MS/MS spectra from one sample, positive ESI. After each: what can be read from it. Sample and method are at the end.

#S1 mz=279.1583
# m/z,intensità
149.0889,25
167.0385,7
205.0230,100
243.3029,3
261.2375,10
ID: The ion is C16H23O4+. A better scan would help confirm this. Much of the strong signal is not assigned to this ion. Elutes at 1546 s.

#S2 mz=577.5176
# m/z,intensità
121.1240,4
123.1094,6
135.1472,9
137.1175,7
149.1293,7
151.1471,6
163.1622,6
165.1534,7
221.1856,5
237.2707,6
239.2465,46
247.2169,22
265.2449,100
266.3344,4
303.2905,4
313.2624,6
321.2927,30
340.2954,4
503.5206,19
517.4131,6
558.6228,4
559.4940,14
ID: Best ion formula, uncertain: C37H69O4+. Elutes at 1547 s.

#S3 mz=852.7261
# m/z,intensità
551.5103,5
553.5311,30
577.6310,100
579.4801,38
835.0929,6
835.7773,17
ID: The ion is C51H98NO8+. A better scan would help confirm this. Elutes at 1549 s.

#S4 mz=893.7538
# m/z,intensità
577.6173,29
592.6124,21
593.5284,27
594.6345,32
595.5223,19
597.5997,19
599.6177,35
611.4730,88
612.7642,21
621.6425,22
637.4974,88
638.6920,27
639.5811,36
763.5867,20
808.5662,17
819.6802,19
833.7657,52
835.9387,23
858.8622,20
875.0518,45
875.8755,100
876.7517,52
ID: The ion is C53H101N2O8+. Another ion of the same compound would help confirm this. Elutes at 1550 s.

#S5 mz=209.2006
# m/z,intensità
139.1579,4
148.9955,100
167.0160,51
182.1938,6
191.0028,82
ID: Reads as siloxane background ion. A better scan would help confirm this. (p = 0.93). Elutes at 1559 s.

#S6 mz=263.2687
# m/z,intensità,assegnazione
104.9920,6,
109.1012,2,
132.1383,100,C7H18NO+ loss of C7H17NO
245.2272,3,
ID: Best ion formula, uncertain: C14H35N2O2+. (p = 0.74). Elutes at 1561 s.

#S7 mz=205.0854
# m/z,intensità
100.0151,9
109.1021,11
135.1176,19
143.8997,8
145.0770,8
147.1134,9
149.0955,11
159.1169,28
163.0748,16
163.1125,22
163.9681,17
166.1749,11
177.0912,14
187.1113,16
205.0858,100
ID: Best ion formula, uncertain: C12H13O3+. A better scan would help confirm this. Elutes at 1563 s.

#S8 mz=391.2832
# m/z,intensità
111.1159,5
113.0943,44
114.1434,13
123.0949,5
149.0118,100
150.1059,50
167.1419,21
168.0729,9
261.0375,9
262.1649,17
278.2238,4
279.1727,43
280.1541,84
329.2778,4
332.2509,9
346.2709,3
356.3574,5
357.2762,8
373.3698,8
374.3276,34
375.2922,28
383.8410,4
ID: Best ion formula, uncertain: C24H39O4+. Much of the strong signal is not assigned to this ion. Elutes at 1565 s.

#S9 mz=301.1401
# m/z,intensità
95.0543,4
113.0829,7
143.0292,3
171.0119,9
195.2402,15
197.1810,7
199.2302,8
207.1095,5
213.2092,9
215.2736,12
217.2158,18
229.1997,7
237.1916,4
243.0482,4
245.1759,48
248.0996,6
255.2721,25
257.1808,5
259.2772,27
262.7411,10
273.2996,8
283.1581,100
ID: The ion is C16H22NaO4+. Another ion of the same compound would help confirm this. Elutes at 1568 s.

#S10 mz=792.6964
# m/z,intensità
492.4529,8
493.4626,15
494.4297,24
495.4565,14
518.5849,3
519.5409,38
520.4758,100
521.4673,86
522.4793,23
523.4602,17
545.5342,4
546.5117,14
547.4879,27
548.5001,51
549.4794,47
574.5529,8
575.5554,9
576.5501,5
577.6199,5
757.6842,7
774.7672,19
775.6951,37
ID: Best ion formula, uncertain: C49H92NO6+. The selected precursor is its M+2 isotope peak. Elutes at 1577 s.

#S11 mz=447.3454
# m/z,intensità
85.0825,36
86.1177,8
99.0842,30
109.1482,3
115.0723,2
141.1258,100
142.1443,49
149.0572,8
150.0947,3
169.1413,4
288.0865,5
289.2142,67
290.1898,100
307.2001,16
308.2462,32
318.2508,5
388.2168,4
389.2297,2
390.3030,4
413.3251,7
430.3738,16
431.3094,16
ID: Best ion formula, uncertain: C28H47O4+. A better scan would help confirm this. Much of the strong signal is not assigned to this ion. Elutes at 1583 s.

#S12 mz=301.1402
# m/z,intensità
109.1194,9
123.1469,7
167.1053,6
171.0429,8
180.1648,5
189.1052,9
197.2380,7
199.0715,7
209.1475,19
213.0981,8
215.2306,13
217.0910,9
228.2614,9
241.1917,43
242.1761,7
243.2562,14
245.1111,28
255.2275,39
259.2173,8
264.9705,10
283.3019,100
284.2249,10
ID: Best ion formula, uncertain: C16H22NaO4+. A better scan would help confirm this. Elutes at 1588 s.

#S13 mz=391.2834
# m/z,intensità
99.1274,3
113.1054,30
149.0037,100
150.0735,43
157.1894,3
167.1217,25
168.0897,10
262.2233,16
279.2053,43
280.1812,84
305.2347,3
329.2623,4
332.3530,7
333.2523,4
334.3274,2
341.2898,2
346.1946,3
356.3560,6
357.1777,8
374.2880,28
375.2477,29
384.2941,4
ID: Best ion formula, uncertain: C24H39O4+. A better scan would help confirm this. Much of the strong signal is not assigned to this ion. Elutes at 1590 s.

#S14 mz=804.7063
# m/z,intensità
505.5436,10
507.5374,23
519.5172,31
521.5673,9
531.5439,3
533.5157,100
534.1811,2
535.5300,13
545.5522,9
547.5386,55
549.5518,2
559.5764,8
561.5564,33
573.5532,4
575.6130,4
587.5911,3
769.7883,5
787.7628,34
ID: The ion is C50H94NO6+. A better scan would help confirm this. Elutes at 1593 s.

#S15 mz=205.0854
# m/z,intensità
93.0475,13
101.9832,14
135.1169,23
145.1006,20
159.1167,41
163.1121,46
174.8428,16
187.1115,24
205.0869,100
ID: Best ion formula, uncertain: C12H13O3+. The call may need more than this one scan. Elutes at 1596 s.

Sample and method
Species: Homo sapiens
Acquired on: LTQ Orbitrap Velos
Sample metadata: method: lipidomics LC-MS/MS positive mode, LTQ Orbitrap Velos; treatment: Ebola virus infection; time: 0 h; material: hepatocarcinoma cell line cells; extract: chloroform/methanol lipid phase (MPLEx)
Data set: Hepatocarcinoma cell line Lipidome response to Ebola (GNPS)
Keywords: omics, lipidomics, Ebola
